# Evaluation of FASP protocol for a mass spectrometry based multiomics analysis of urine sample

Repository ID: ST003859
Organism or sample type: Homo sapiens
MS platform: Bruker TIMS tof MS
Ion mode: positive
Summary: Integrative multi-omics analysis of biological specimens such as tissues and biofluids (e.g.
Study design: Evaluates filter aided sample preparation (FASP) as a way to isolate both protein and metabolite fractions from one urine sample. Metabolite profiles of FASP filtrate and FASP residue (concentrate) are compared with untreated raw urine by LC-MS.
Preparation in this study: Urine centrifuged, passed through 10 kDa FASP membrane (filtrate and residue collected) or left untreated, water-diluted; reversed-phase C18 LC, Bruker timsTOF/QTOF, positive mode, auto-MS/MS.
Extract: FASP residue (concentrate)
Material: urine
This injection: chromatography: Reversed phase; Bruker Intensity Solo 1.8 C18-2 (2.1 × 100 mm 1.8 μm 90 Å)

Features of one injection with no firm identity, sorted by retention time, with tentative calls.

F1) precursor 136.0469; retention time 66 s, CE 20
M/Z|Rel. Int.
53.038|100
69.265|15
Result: Tentatively Creatinine, CN1CC(=O)NC1=N (C4H7N3O, [M+Na]+). Another ion of the same compound would help confirm this. Estimated probability 0.66.

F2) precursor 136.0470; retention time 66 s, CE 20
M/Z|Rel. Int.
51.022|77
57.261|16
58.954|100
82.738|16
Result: Composition C4H7N3NaO+; not identified further. Another ion of the same compound would help confirm this. Some main peaks are unassigned, so the spectrum may be mixed.

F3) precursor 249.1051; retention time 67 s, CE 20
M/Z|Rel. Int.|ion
40.986|5|
43.017|21|C2H3O+
70.030|16|
74.060|25|C3H8NO+
76.038|19|C2H6NO2+
83.021|21|
116.033|24|
118.086|19|C5H12NO2+
122.922|23|
128.009|18|
129.014|20|
134.043|14|
136.047|100|C4H7N3NaO+
137.070|17|
138.053|32|
147.026|20|C4H4N4NaO+
162.997|9|
165.038|15|
172.005|5|
173.027|10|
189.047|29|
191.034|23|
Result: Tentatively Creatinine, CN1CC(=O)NC1=N (C4H7N3O, [2M+Na]+). Another ion of the same compound would help confirm this. Estimated probability 0.66.

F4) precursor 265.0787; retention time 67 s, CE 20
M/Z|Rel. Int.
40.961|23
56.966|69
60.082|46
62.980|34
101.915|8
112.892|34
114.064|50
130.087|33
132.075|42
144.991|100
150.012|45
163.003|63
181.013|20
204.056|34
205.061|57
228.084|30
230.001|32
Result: Ion formula probably C8H14KN6O2+. Another ion of the same compound would help confirm this.

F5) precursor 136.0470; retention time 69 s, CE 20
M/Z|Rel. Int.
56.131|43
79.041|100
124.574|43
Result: Composition C4H7N3NaO+; not identified further. Another ion of the same compound would help confirm this. Some main peaks are unassigned, so the spectrum may be mixed.

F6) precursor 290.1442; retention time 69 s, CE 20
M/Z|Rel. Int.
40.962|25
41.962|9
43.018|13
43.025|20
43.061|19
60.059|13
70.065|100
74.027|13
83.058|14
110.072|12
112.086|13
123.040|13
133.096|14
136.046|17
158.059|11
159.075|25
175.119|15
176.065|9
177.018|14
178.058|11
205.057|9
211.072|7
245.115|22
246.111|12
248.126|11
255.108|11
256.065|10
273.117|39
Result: Neutral losses: NH3 to 273.117, H2O + NH3 to 255.108. Low-mass fragments fit 159.075 C6H11N2O3+, 133.096 C5H13N2O2+, 43.018 C2H3O+.

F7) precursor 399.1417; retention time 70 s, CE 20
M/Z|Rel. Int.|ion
41.038|12|C3H5+
44.048|16|C2H6N+
56.049|35|C3H6N+
58.067|11|
74.030|11|
96.921|11|
97.027|20|C5H5O2+
111.074|15|
130.098|13|
136.062|84|C5H6N5+
143.031|11|C4H5N3O3+•
145.032|13|
152.021|14|C6H4N2O3+•
162.999|12|
164.078|12|
171.981|11|C6H4O4S+•
172.011|17|
174.007|16|
178.070|23|C6H12NO5+
188.171|11|
204.083|11|C12H14NS+
250.093|100|C12H14N2O4+•
251.095|14|
269.070|11|
278.008|12|
284.879|13|
287.071|13|C14H13N3O2S+•
340.025|13|
Result: Ion formula probably C15H23N6O5S+. Likely class: 5'-deoxyribonucleosides. Estimated probability 0.90.

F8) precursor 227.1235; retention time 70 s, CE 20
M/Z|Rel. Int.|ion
43.029|5|
44.049|100|C2H6N+
114.065|22|C4H8N3O+
Result: Ion formula probably C8H15N6O2+. Estimated probability 0.86.
Chance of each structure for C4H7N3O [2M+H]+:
- Creatinine, CN1CC(=O)NC1=N, p=0.30
- not listed, p=0.70

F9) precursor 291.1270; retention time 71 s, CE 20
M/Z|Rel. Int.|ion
41.039|13|C3H5+
43.018|13|C2H3O+
43.054|6|C3H7+
60.043|10|C2H6NO+
70.065|100|C4H8N+
71.051|16|
71.065|12|
81.033|9|C5H5O+
109.027|9|
116.069|26|C5H10NO2+
129.064|11|
129.987|9|
133.059|6|C4H9N2O3+
142.023|7|C4H4N3O3+
158.092|14|
159.074|10|
172.010|5|
175.117|17|C6H15N4O2+
228.096|9|C9H14N3O4+ loss of CH5NO2
230.114|7|
232.087|10|
233.982|10|
238.080|9|C10H12N3O4+ loss of 2 H2O + NH3
273.117|15|C10H17N4O5+ loss of H2O
291.130|10|C10H19N4O6+ precursor
Result: Tentatively Argininosuccinic acid, N=C(NCCCC(N)C(=O)O)NC(CC(=O)O)C(=O)O (C10H18N4O6, [M+H]+). Likely class: Carboxylic acids and derivatives. Estimated probability 0.56.
Chance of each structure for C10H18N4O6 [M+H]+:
- Argininosuccinic acid, N=C(NCCCC(N)C(=O)O)NC(CC(=O)O)C(=O)O, p=0.62
- not listed, p=0.38

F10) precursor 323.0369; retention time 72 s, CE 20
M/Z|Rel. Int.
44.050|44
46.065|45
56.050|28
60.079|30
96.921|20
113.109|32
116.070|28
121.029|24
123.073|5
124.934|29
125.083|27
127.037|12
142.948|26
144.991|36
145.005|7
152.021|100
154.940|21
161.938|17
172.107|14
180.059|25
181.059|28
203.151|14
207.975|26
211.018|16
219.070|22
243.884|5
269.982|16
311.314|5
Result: Low-mass fragments fit 116.070 C5H10NO2+, 46.065 C2H8N+.

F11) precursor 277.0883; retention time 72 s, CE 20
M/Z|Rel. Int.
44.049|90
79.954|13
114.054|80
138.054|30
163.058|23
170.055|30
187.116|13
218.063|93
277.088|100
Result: Low-mass fragments fit 138.054 C7H8NO2+, 114.054 C5H8NO2+.

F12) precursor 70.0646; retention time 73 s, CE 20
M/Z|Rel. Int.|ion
43.054|6|C3H7+ loss of HCN
44.049|31|C2H6N+ loss of C2H2
56.037|26|
70.065|100|C4H8N+ precursor
Result: Composition C4H8N+; not identified further. Possibly formed in the source. Estimated probability 0.93.

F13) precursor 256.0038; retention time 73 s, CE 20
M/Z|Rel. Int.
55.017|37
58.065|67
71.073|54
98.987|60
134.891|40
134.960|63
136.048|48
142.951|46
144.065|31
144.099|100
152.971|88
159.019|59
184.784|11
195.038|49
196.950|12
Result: Unassigned.

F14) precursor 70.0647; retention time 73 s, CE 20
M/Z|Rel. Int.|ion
44.049|84|C2H6N+ loss of C2H2
50.585|18|
55.041|100|
Result: Composition C4H8N+; not identified further. A better scan would help confirm this. Estimated probability 0.90.

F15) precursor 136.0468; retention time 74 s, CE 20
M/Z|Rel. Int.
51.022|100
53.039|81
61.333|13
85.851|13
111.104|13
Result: Tentatively Creatinine, CN1CC(=O)NC1=N (C4H7N3O, [M+Na]+). Another ion of the same compound would help confirm this. Estimated probability 0.66.

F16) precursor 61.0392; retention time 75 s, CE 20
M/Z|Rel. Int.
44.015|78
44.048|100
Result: Composition CH5N2O+; not identified further. A better scan would help confirm this. Some main peaks are unassigned, so the spectrum may be mixed.

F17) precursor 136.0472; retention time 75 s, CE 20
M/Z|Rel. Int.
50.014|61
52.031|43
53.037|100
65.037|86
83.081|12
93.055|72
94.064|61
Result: Ion formula probably C4H7N3NaO+. Another ion of the same compound would help confirm this.

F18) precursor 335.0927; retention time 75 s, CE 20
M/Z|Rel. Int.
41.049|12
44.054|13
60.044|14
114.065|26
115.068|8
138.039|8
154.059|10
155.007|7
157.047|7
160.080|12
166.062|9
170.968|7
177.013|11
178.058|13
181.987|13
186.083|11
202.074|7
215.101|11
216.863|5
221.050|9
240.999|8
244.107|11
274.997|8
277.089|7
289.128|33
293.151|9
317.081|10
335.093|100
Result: Low-mass fragments fit 154.059 C6H8N3O2+, 114.065 C4H8N3O+, 60.044 C2H6NO+.

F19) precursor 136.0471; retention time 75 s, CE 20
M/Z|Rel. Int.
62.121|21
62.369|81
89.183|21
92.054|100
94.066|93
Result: Composition C4H7N3NaO+; not identified further. Another ion of the same compound would help confirm this. Some main peaks are unassigned, so the spectrum may be mixed.
